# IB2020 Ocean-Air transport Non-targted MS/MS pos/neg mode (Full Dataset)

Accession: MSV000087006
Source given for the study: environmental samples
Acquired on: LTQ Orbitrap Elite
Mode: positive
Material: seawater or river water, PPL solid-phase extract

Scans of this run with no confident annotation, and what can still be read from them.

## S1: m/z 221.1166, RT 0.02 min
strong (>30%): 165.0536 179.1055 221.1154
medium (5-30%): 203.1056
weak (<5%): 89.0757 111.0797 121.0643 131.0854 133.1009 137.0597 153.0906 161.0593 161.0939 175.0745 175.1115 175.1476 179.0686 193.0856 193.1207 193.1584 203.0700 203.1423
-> Likely formula C13H16O3 ([M+H]+, ion C13H17O3+).
Fragment ions: 121.0643 C8H9O+; 133.1009 C10H13+ loss of C3H4O3; 161.0593 C10H9O2+ loss of C3H8O; 161.0939 C11H13O+ loss of C2H4O2; 165.0536 C9H9O3+ loss of C4H8; 175.0745 C11H11O2+ loss of C2H6O; 179.0686 C10H11O3+ loss of C3H6; 179.1055 C11H15O2+ loss of C2H2O; 193.1207 C12H17O2+ loss of CO; 203.1056 C13H15O2+ loss of H2O; 221.1154 C13H17O3+ (precursor)

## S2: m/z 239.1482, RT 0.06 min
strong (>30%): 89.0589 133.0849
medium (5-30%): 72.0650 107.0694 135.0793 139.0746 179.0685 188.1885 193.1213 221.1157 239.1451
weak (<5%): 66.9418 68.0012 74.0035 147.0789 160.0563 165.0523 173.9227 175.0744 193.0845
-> [M+H]+ of C10H22O6; best candidate, uncertain: pentaethylene glycol, OCCOCCOCCOCCOCCO. Class: Organooxygen compounds.
Ranked candidates for C10H22O6 [M+H]+: pentaethylene glycol, OCCOCCOCCOCCOCCO 62%; 2-[2-[1-[2-(2-hydroxyethoxy)ethoxy]ethoxy]ethoxy]ethanol, CC(OCCOCCO)OCCOCCO 3%; other 35%
Fragment ions: 89.0589 C4H9O2+; 107.0694 C4H11O3+; 133.0849 C6H13O3+; 135.0793 C9H11O+; 139.0746 C8H11O2+; 239.1451 C10H23O6+ (precursor)

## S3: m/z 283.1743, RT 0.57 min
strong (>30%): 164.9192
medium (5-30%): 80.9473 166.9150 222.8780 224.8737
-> Composition C12H27O7+; not identified further. This scan alone may not settle the call. Some main peaks are unassigned, so the spectrum may be mixed.

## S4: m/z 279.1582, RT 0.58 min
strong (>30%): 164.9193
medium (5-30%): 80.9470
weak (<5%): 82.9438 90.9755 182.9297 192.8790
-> Composition C16H23O4+; not identified further. This scan alone may not settle the call. Some main peaks are unassigned, so the spectrum may be mixed.

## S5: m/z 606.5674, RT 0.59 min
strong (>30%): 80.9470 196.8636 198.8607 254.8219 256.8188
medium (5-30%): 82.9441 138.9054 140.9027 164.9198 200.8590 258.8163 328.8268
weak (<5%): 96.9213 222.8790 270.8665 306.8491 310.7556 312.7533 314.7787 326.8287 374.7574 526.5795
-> Reads as inorganic or metal-containing ion.

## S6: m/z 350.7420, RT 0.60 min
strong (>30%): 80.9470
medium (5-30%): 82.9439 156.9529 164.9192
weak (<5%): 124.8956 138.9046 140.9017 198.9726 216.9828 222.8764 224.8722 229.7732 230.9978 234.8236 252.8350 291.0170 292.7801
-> Reads as inorganic or metal-containing ion.

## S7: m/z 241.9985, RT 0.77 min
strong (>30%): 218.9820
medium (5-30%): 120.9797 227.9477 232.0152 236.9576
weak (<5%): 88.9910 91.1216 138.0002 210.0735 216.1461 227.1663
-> Reads as inorganic or metal-containing ion.

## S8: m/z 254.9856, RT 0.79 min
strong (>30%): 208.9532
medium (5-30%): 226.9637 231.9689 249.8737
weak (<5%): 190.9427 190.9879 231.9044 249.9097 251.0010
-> Reads as inorganic or metal-containing ion.

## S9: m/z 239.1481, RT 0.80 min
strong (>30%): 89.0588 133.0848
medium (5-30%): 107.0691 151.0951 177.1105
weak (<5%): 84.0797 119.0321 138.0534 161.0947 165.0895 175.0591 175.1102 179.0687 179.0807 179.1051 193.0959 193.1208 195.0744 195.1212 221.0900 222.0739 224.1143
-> [M+H]+ of C10H22O6; best candidate, uncertain: pentaethylene glycol, OCCOCCOCCOCCOCCO.
Ranked candidates for C10H22O6 [M+H]+: pentaethylene glycol, OCCOCCOCCOCCOCCO 59%; other 41%
Fragment ions: 89.0588 C4H9O2+; 107.0691 C4H11O3+; 133.0848 C6H13O3+; 151.0951 C6H15O4+ loss of C4H8O2; 177.1105 C8H17O4+ loss of C2H6O2

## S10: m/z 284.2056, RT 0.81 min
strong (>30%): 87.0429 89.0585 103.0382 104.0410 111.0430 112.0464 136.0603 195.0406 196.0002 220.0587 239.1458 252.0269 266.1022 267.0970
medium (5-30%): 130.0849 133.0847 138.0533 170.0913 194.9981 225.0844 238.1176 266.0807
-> Composition C12H30NO6+; not identified further. This scan alone may not settle the call.

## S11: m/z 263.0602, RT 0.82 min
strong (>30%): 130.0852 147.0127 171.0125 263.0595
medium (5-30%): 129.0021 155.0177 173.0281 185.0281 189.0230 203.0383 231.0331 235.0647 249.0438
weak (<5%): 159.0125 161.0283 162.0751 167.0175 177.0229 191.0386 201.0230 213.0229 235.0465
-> Tentative formulas, best first: C9H16N2O3PS+ (83% of fragment height). Losses from the precursor: CO to 235.0647, CH4O to 231.0331, C2H4O2 to 203.0383.

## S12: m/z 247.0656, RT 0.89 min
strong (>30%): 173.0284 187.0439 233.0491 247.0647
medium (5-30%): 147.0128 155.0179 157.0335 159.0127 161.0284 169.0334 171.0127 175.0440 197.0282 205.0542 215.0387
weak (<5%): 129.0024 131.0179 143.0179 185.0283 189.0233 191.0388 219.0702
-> Losses from the precursor: CH4O to 215.0387, C2H2O to 205.0542, C2H4O2 to 187.0439.

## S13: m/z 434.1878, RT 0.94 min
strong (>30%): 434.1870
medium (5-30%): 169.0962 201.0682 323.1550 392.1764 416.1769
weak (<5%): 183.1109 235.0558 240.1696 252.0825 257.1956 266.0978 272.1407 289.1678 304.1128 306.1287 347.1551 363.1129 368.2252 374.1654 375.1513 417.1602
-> Likely formula C17H31N5O4S2 ([M+H]+, ion C17H32N5O4S2+). This scan alone may not settle the call.
Fragment ions: 169.0962 C8H13N2O2+; 183.1109 C9H15N2O2+; 240.1696 C12H22N3O2+; 257.1956 C12H25N4O2+; 266.0978 C9H20N3O2S2+; 272.1407 C12H22N3O2S+; 289.1678 C12H25N4O2S+; 304.1128 C12H22N3O2S2+; 306.1287 C12H24N3O2S2+; 323.1550 C12H27N4O2S2+; 347.1551 C14H27N4O2S2+ loss of C3H5NO2; 363.1129 C13H23N4O4S2+ loss of C4H9N; 368.2252 C17H30N5O4+ loss of H2S2; 374.1654 C15H28N5O2S2+ loss of C2H4O2; 392.1764 C15H30N5O3S2+ loss of C2H2O; 416.1769 C17H30N5O3S2+ loss of H2O; 417.1602 C17H29N4O4S2+ loss of NH3; 434.1870 C17H32N5O4S2+ (precursor)

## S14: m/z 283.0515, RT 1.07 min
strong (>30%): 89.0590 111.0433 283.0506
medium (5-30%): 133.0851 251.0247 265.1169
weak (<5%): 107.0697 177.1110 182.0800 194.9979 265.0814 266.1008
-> Tentative formulas, best first: C9H12N2NaO7+ (59% of fragment height). Losses from the precursor: CH4O to 251.0247. Low-mass fragments fit 89.0590 C4H9O2+. Possible markers: 89.0590 (polyethylene glycol unit).

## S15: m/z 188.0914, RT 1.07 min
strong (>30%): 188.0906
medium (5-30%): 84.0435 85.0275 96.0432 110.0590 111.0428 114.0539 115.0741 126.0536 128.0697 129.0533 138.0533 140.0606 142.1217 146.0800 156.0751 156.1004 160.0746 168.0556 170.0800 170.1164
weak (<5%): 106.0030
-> Composition C8H14NO4+; not identified further.
Ranked candidates: 2-(Acetylamino)-2,6-Dideoxy-Alpha-Galactopyranose, CC(=O)NC1C(O)OC(C)C(O)C1O as [M+H-H2O]+ 25%; 1-Deoxy-N-acetylglucosamine, CC(=O)NC1COC(CO)C(O)C1O as [M+H-H2O]+ 11%; N-[2-(1-hydroxyethyl)-5-oxooxolan-3-yl]acetamide, CC(=O)NC1CC(=O)OC1C(C)O as [M+H]+ 3%; other 61%
Fragment ions: 84.0435 C4H6NO+; 85.0275 C4H5O2+; 96.0432 C5H6NO+ loss of C3H8O3; 110.0590 C6H8NO+ loss of C2H6O3; 111.0428 C6H7O2+ loss of C2H7NO2; 114.0539 C5H8NO2+ loss of C3H6O2; 115.0741 C6H11O2+ loss of C2H3NO2; 126.0536 C6H8NO2+ loss of C2H6O2; 128.0697 C6H10NO2+ loss of C2H4O2; 129.0533 C6H9O3+ loss of C2H5NO; 138.0533 C7H8NO2+ loss of CH6O2; 146.0800 C6H12NO3+ loss of C2H2O; 170.0800 C8H12NO3+ loss of H2O; 188.0906 C8H14NO4+ (precursor)

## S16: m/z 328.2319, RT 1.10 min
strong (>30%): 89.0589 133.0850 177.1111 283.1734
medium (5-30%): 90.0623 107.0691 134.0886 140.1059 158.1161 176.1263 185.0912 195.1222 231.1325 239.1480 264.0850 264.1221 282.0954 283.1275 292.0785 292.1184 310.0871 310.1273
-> [M+NH4]+ of C14H30O7; best candidate, uncertain: CCOCCOCCOCCOCCOCCOCCO. Class: Organooxygen compounds.
Ranked candidates for C14H30O7 [M+NH4]+: CCOCCOCCOCCOCCOCCOCCO 58%; other 42%
Fragment ions: 89.0589 C4H9O2+; 107.0691 C4H11O3+; 133.0850 C6H13O3+; 158.1161 C8H16NO2+; 176.1263 C8H18NO3+; 177.1111 C8H17O4+; 195.1222 C8H19O5+; 239.1480 C10H23O6+ loss of C4H11NO; 283.1734 C12H27O7+ loss of C2H7N

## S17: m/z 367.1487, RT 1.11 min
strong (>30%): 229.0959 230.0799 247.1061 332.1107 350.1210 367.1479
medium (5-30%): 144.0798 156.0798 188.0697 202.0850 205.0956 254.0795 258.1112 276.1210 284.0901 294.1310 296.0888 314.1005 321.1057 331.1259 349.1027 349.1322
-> [M+H]+ of C17H22N2O7; best candidate, uncertain: Tryptophan 2-C-mannoside, NC(Cc1c(C2OC(CO)C(O)C(O)C2O)[nH]c2ccccc12)C(=O)O.
Ranked candidates for C17H22N2O7 [M+H]+: Tryptophan 2-C-mannoside, NC(Cc1c(C2OC(CO)C(O)C(O)C2O)[nH]c2ccccc12)C(=O)O 60%; O=C(O)C1Cc2c([nH]c3ccccc23)C(C(O)C(O)C(O)C(O)CO)N1 10%; 1-beta-D-Glucopyranosyl-L-tryptophan, NC(Cc1cn(C2OC(CO)C(O)C(O)C2O)c2ccccc12)C(=O)O 6%; other 24%
Fragment ions: 144.0798 C10H10N+; 156.0798 C11H10N+; 188.0697 C11H10NO2+; 202.0850 C12H12NO2+; 205.0956 C11H13N2O2+; 229.0959 C13H13N2O2+; 230.0799 C13H12NO3+; 247.1061 C13H15N2O3+; 254.0795 C15H12NO3+; 258.1112 C15H16NO3+; 276.1210 C15H18NO4+ loss of C2H5NO3; 284.0901 C16H14NO4+ loss of CH9NO3; 294.1310 C15H20NO5+ loss of C2H3NO2; 296.0888 C17H14NO4+ loss of H9NO3; 314.1005 C17H16NO5+ loss of 2 H2O + NH3; 321.1057 C15H17N2O6+ loss of C2H6O; 331.1259 C17H19N2O5+ loss of 2 H2O; 332.1107 C17H18NO6+ loss of H2O + NH3; 350.1210 C17H20NO7+ loss of NH3; 367.1479 C17H23N2O7+ (precursor)

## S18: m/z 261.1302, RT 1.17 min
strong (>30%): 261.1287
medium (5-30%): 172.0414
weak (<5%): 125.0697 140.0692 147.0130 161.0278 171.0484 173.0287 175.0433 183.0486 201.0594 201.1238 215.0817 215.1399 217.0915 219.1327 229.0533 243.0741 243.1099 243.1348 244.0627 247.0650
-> Ion formula probably C10H22NaO6+. Another ion of the same compound would help confirm this.

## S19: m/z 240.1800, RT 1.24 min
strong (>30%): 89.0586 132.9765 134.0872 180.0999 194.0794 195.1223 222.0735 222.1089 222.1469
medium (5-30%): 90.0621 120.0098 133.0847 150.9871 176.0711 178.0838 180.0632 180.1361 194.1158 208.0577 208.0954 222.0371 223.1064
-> Composition C10H26NO5+; not identified further. This scan alone may not settle the call.

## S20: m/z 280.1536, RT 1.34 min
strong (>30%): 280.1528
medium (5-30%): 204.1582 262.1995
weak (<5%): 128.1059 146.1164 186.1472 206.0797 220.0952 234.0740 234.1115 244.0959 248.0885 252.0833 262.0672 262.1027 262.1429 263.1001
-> Ion formula probably C15H22NO4+. Another ion of the same compound would help confirm this.

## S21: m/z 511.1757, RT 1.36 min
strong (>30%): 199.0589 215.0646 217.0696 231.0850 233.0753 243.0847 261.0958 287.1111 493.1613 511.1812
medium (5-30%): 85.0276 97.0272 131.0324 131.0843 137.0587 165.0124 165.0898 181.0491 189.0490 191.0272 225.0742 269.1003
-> Low-mass fragments fit 131.0843 C10H11+, 85.0276 C4H5O2+.

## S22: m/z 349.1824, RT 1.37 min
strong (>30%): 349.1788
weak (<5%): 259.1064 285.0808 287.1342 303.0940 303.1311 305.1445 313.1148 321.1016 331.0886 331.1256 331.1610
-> Composition C14H30NaO8+; not identified further. Another ion of the same compound would help confirm this.
